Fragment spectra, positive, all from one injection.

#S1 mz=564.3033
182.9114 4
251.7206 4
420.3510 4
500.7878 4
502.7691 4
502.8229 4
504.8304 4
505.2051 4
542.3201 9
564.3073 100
Tentative composition C28H48NNaO7P+. This ion alone may not settle the call. Elutes at 1.8 min.

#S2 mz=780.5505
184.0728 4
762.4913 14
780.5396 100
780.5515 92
Tentative composition C44H79NO8P+. Elutes at 5.8 min.

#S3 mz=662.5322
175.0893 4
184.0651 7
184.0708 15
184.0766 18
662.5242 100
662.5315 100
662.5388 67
Likely the lipid SM 31:1;O2 (C36H73N2O6P, [M+H]+). What was isolated is the M+1 isotope of that ion. Estimated probability 0.71. Elutes at 6.8 min.

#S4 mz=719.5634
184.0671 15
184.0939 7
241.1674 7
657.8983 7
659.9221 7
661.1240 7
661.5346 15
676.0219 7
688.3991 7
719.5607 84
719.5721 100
Tentative composition C39H80N2O7P+. A better scan would help confirm this. Elutes at 6.9 min.

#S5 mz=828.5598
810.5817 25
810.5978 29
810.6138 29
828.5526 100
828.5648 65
Tentative composition C48H79NO8P+. A better scan would help confirm this. Elutes at 6.9 min.

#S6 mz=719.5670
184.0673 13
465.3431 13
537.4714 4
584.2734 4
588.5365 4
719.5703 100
Tentative composition C39H80N2O7P+. A better scan would help confirm this. Estimated probability 0.70. Elutes at 7.0 min.
Assigned peaks: 465.3431: C23H50N2O5P+; 588.5365: C38H70NO3+; 719.5703: precursor

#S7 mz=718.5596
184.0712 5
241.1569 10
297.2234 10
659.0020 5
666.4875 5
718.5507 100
A weak lead: SM 34:2;O3, C39H77N2O7P, [M+H]+. What was isolated is the M+1 isotope of that ion. Estimated probability 0.64. Elutes at 7.3 min.

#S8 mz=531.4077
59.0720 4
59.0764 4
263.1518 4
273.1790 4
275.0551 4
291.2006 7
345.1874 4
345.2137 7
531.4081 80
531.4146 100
Tentative composition C30H59O5S+. A better scan would help confirm this. Elutes at 7.3 min.

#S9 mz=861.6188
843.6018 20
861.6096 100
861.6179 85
A weak lead: Hex2Cer 34:2;O2, C46H85NO13, [M+H]+. What was isolated is the M+1 isotope of that ion. Estimated probability 0.60. Elutes at 7.7 min.

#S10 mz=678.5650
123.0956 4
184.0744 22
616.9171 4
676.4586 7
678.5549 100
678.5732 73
A weak lead: SM 32:0;O2, C37H77N2O6P, [M+H]+. What was isolated is the M+1 isotope of that ion. Estimated probability 0.60. Elutes at 8.0 min.

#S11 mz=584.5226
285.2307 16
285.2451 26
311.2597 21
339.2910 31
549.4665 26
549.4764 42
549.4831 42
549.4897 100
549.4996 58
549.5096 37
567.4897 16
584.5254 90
Tentative composition C35H70NO5+. A better scan would help confirm this. Estimated probability 0.73. Elutes at 12.1 min.
Assigned peaks: 311.2597: C19H35O3+; 339.2910: C21H39O3+; 549.4831: C35H65O4+; 549.4897: C35H65O4+; 584.5254: precursor

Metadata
Sample origin: Homo sapiens
Study design: Plasma lipidomics of women with cervical intraepithelial neoplasia grades 1 and 2/3, cervical cancer, and healthy controls. The study asks how plasma lipids change along progression from normal to precancer to cancer.
Preparation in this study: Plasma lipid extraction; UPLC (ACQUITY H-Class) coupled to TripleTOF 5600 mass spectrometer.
Material: plasma
Clinical group: cervical intraepithelial neoplasia grade 1
Data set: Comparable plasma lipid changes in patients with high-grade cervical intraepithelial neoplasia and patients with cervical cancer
